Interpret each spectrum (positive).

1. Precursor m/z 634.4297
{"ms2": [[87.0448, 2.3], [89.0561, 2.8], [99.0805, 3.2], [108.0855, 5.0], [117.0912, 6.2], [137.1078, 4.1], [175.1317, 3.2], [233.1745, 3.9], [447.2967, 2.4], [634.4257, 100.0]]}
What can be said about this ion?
Small ions: 137.1078 C8H13N2+, 117.0912 C6H13O2+, 99.0805 C6H11O+. Elutes at 518 s.

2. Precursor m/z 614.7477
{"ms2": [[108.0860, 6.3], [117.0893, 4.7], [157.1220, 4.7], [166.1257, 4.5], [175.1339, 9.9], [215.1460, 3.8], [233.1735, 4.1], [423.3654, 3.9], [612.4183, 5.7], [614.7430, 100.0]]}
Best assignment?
Small ions: 157.1220 C9H17O2+. Elutes at 508 s.

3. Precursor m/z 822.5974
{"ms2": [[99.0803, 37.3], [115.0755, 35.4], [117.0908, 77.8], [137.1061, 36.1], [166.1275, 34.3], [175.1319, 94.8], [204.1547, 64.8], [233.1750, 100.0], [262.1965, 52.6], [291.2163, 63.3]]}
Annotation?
Best ion formula, uncertain: C47H85NO8P+. Elutes at 518 s.
Assigned peaks: 99.0803 C6H11O+; 115.0755 C6H11O2+; 117.0908 C6H13O2+; 175.1319 C9H19O3+; 233.1750 C12H25O4+; 291.2163 C15H31O5+

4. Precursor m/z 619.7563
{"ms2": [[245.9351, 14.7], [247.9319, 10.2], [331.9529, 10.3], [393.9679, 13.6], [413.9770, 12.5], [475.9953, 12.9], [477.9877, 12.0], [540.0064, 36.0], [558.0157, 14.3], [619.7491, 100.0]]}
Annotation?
Reads as inorganic or metal-containing ion. This scan alone may not settle the call. Elutes at 519 s.

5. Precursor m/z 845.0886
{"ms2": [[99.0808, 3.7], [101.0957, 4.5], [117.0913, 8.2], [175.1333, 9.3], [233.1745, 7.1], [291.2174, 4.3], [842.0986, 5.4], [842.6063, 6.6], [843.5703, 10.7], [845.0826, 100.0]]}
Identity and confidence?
Small ions: 117.0913 C6H13O2+, 101.0957 C6H13O+, 99.0808 C6H11O+. Elutes at 515 s.

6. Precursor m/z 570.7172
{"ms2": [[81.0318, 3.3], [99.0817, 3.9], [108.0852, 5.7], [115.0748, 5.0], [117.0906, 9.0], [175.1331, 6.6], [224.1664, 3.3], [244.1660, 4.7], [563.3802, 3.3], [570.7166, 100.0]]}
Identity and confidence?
Small ions: 117.0906 C6H13O2+. Elutes at 519 s.

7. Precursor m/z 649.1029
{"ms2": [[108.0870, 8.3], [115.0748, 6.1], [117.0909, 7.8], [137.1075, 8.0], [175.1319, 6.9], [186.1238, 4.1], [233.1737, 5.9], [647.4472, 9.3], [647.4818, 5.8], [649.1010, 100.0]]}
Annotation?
Small ions: 137.1075 C8H13N2+, 117.0909 C6H13O2+. Elutes at 517 s.

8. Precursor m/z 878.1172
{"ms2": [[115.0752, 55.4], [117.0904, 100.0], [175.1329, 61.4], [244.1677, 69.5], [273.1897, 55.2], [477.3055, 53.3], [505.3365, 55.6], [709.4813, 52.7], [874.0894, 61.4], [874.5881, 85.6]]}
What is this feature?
Small ions: 115.0752 C6H11O2+. Elutes at 512 s.

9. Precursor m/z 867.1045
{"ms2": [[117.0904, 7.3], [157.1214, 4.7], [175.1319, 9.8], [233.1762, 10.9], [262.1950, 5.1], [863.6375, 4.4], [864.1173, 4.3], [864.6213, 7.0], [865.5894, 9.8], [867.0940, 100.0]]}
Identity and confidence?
No confident match or formula. Elutes at 511 s.

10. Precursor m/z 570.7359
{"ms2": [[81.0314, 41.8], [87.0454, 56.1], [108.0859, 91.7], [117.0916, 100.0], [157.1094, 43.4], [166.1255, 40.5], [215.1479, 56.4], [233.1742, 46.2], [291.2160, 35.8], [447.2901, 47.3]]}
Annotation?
No confident match or formula. Elutes at 514 s.

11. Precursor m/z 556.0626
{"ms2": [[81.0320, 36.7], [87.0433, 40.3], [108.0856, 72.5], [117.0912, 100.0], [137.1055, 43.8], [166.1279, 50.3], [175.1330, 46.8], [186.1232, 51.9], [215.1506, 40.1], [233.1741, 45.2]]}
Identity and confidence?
Small ions: 117.0912 C6H13O2+, 87.0433 C4H7O2+. Elutes at 518 s.

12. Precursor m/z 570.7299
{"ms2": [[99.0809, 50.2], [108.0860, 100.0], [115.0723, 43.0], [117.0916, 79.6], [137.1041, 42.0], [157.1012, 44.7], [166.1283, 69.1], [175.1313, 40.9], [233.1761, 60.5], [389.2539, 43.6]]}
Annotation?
Small ions: 157.1012 C12H13+, 99.0809 C6H11O+. Elutes at 516 s.

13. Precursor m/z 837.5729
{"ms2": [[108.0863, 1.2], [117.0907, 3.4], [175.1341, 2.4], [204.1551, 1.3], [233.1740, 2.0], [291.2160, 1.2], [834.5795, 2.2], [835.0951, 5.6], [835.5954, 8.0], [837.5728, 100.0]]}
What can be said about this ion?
Small ions: 117.0907 C6H13O2+. Elutes at 504 s.

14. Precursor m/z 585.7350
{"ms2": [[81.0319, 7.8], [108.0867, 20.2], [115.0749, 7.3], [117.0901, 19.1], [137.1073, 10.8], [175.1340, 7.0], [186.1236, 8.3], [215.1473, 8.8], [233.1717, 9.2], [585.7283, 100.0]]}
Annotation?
Small ions: 137.1073 C8H13N2+. Elutes at 513 s.

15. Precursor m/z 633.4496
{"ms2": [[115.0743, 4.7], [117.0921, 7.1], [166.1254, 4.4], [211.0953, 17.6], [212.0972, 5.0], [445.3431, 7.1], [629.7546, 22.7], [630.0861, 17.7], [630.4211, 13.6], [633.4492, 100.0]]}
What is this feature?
Best ion formula, uncertain: C39H62NaO5+. Another ion of the same compound would help confirm this. Elutes at 512 s.

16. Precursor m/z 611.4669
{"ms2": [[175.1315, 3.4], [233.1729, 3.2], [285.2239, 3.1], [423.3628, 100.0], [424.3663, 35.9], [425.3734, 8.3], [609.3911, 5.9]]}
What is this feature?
Best ion formula, uncertain: C39H63O5+. This scan alone may not settle the call. Elutes at 513 s.
Assigned peaks: 423.3628 C30H47O+ (loss of C9H16O4)

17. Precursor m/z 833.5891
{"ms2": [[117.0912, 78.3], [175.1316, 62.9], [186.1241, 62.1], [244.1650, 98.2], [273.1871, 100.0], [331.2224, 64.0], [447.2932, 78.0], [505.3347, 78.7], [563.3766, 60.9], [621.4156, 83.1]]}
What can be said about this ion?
Small ions: 117.0912 C6H13O2+. Elutes at 515 s.

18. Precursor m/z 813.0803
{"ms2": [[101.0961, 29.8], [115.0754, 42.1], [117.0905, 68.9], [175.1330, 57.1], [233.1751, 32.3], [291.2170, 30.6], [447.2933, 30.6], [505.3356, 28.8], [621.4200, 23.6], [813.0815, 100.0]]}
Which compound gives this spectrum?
Small ions: 115.0754 C6H11O2+, 101.0961 C6H13O+. Elutes at 509 s.

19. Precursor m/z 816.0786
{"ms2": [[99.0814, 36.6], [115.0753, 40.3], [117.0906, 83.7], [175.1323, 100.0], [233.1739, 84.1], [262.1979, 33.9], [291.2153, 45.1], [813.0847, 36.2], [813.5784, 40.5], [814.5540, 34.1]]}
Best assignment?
Small ions: 115.0753 C6H11O2+. Elutes at 505 s.

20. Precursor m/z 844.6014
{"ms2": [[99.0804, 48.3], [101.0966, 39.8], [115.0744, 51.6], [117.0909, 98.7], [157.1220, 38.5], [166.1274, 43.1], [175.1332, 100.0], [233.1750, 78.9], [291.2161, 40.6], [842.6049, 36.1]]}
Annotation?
Small ions: 157.1220 C9H17O2+, 117.0909 C6H13O2+, 101.0966 C6H13O+, 99.0804 C6H11O+. Elutes at 513 s.

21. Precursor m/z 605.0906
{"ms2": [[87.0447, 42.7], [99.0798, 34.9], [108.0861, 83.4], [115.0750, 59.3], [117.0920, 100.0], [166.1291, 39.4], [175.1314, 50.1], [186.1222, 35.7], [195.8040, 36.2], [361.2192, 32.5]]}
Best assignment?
Small ions: 115.0750 C6H11O2+, 87.0447 C4H7O2+. Elutes at 520 s.

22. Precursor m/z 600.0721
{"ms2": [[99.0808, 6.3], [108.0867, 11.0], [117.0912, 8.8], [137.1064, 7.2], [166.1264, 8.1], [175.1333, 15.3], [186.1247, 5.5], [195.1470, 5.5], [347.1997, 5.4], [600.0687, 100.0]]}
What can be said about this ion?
Small ions: 137.1064 C8H13N2+, 117.0912 C6H13O2+, 99.0808 C6H11O+. Elutes at 510 s.

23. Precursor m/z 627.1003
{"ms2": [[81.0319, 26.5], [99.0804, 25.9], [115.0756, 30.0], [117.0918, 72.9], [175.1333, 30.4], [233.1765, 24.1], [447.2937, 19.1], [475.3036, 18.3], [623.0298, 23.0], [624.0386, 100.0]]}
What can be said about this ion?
Small ions: 115.0756 C6H11O2+, 99.0804 C6H11O+. Elutes at 517 s.

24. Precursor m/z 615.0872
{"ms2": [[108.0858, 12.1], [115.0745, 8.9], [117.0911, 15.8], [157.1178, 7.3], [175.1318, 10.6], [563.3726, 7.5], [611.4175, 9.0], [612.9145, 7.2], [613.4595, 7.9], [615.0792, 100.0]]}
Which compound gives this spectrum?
Small ions: 117.0911 C6H13O2+. Elutes at 507 s.

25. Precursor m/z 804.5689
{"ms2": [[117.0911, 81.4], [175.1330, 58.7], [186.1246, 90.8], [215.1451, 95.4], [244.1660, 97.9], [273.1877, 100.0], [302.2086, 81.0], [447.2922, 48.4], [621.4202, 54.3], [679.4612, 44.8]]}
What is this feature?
Small ions: 117.0911 C6H13O2+. Elutes at 507 s.

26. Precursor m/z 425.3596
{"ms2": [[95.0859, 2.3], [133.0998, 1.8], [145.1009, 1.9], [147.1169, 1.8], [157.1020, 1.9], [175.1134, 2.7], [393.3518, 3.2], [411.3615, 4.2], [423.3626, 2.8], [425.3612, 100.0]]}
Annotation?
Ion formula C24H50NaO4+; adduct and structure open. Another ion of the same compound would help confirm this. Elutes at 504 s.

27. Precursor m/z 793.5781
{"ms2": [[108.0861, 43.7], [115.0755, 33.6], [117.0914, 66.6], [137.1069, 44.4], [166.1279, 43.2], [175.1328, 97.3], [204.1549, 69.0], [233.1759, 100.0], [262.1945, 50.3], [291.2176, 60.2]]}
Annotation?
Small ions: 137.1069 C8H13N2+, 117.0914 C6H13O2+, 115.0755 C6H11O2+. Elutes at 508 s.

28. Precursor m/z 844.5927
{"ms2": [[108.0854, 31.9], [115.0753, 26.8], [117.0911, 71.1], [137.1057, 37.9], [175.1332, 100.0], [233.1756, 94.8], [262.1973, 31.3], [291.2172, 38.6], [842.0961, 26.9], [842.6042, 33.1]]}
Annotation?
Small ions: 117.0911 C6H13O2+, 115.0753 C6H11O2+. Elutes at 514 s.

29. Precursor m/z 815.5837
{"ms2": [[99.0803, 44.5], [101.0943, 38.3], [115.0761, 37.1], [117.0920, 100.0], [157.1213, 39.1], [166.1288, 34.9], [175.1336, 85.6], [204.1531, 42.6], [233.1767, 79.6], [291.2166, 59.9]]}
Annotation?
Small ions: 99.0803 C6H11O+. Elutes at 504 s.

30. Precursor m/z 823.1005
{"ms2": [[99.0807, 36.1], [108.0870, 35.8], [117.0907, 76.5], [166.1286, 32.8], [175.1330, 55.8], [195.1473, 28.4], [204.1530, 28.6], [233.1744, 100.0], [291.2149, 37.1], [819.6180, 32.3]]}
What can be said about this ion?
Small ions: 117.0907 C6H13O2+, 99.0807 C6H11O+. Elutes at 516 s.

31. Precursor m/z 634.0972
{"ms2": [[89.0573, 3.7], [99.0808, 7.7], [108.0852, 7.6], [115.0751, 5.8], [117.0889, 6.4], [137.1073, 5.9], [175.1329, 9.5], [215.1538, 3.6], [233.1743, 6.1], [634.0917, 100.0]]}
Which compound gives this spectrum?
Small ions: 137.1073 C8H13N2+, 115.0751 C6H11O2+, 99.0808 C6H11O+. Elutes at 517 s.

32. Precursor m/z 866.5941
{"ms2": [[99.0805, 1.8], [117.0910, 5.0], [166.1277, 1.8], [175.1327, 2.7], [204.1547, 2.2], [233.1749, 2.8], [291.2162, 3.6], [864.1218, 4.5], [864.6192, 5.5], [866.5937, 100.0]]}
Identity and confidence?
Best ion formula, uncertain: C48H85NO10P+. This scan alone may not settle the call. Elutes at 512 s.

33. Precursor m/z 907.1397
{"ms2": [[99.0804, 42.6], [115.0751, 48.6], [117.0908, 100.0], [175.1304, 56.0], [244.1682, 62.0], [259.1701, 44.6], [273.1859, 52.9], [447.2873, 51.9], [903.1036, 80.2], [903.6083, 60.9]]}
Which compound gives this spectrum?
Small ions: 117.0908 C6H13O2+, 115.0751 C6H11O2+, 99.0804 C6H11O+. Elutes at 520 s.

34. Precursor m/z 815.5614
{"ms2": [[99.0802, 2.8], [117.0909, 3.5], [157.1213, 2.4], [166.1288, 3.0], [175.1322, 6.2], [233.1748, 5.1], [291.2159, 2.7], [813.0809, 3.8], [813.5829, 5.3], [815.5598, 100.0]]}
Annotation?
A weak lead: PS 36:0, C42H82NO10P, [M+Na]+. What was isolated is the M+1 isotope of that ion. Elutes at 506 s.
